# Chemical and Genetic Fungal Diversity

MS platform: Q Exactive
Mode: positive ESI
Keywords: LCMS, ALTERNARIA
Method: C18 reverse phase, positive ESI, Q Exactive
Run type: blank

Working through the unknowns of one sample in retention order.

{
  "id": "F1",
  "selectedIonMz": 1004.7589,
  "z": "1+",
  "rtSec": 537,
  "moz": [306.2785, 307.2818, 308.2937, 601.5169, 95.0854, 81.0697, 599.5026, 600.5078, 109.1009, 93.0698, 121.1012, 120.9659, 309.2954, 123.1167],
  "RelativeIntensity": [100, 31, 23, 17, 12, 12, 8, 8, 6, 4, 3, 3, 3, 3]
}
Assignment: By mass alone: 109.1009 C8H13+, 95.0854 C7H11+, 81.0697 C6H9+.

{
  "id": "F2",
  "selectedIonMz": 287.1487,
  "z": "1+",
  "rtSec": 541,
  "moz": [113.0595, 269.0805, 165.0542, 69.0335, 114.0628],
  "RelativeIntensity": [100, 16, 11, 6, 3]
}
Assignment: [M+H]+ of C14H22O6; best candidate, uncertain: C=C(C)C(=O)OCCOCCOCCOC(=O)C(=C)C. Class: Carboxylic acids and derivatives.
Candidates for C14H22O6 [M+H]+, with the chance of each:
  0.69 C=C(C)C(=O)OCCOCCOCCOC(=O)C(=C)C
  0.31 other
Peak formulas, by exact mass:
  69.0335 = C4H5O+
  113.0595 = C6H9O2+ (C8H14O4 lost)

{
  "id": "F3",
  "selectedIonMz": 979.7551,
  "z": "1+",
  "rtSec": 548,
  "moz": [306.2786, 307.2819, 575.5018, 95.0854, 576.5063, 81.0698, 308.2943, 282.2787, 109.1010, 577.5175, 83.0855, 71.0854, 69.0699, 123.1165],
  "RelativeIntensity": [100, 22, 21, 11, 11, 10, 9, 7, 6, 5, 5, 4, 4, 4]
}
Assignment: Ion formula probably C57H105NO9P+. What was isolated is the M+1 isotope of that ion.

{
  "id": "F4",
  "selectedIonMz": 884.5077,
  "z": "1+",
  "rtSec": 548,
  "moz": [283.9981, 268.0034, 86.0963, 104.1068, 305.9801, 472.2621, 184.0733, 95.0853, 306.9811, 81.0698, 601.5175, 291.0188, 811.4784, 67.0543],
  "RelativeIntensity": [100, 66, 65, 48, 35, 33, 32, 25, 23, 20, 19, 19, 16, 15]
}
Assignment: By mass alone: 104.1068 C5H14NO+, 95.0853 C7H11+, 86.0963 C5H12N+, 81.0698 C6H9+, 67.0543 C5H7+.

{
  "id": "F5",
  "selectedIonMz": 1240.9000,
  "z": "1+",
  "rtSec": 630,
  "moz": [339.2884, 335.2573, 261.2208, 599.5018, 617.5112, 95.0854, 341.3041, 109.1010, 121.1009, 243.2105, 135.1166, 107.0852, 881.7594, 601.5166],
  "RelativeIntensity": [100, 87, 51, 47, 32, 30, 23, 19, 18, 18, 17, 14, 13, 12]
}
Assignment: By mass alone: 135.1166 C10H15+, 121.1009 C9H13+, 109.1010 C8H13+, 107.0852 C8H11+, 95.0854 C7H11+.

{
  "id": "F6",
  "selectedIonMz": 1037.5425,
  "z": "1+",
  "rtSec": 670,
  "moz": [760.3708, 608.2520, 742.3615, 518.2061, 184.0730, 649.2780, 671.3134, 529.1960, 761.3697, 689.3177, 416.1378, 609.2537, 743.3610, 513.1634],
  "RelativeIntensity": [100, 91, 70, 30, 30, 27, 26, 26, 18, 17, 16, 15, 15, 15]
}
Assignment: Unassigned.

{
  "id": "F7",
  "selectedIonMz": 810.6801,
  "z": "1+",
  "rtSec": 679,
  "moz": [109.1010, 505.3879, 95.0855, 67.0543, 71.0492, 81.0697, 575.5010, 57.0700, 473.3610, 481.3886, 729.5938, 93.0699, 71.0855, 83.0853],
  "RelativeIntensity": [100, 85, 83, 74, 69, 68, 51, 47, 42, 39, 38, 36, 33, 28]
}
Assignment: By mass alone: 109.1010 C8H13+, 95.0855 C7H11+, 93.0699 C7H9+, 83.0853 C6H11+, 81.0697 C6H9+, 71.0855 C5H11+, 71.0492 C4H7O+, 67.0543 C5H7+, 57.0700 C4H9+.

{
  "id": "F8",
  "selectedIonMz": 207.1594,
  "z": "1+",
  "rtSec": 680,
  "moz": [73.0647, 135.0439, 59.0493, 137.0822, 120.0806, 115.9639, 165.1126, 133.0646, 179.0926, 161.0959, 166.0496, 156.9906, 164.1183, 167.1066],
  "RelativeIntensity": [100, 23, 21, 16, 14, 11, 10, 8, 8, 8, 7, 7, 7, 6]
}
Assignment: Ranked ion formulas (unconfirmed): C10H23O4+ 0.10. By mass alone: 164.1183 C9H14N3+, 137.0822 C6H9N4+, 120.0806 C8H10N+, 73.0647 C4H9O+, 59.0493 C3H7O+.
